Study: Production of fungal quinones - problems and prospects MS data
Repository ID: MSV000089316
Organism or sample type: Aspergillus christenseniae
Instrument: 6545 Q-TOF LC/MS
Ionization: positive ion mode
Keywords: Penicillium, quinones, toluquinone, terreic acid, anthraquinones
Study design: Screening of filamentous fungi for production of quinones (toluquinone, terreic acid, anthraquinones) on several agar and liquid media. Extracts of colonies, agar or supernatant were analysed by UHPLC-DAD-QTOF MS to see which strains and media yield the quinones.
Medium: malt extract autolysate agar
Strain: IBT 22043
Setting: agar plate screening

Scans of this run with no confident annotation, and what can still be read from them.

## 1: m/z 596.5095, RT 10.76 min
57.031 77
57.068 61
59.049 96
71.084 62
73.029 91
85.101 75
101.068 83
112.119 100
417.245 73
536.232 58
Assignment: Small ions: 85.101 C6H13+, 73.029 C3H5O2+, 59.049 C3H7O+.

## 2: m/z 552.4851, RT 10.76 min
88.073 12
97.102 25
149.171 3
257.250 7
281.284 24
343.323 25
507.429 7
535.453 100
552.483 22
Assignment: [M+NH4]+ of C30H62O7; a weak lead is CCCCCCCCCCCCCCCCCCOCCOCCOCCOCCOCCOCCO or something close to it. This scan alone may not settle the call. Confidence 0.59.
Chance of each structure for C30H62O7 [M+NH4]+: CCCCCCCCCCCCCCCCCCOCCOCCOCCOCCOCCOCCO: 0.59; something else: 0.41
Fragment ions: 535.453 = C30H63O7+; 552.483 = C30H66NO7+ (precursor)

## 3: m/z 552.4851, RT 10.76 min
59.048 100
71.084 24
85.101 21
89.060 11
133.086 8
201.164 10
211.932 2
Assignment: [M+NH4]+ of C30H62O7; a weak lead is CCCCCCCCCCCCCCCCCCOCCOCCOCCOCCOCCOCCO or something close to it. This scan alone may not settle the call. Confidence 0.59.
Chance of each structure for C30H62O7 [M+NH4]+: CCCCCCCCCCCCCCCCCCOCCOCCOCCOCCOCCOCCO: 0.59; something else: 0.41
Fragment ions: 59.048 = C3H7O+; 85.101 = C6H13+
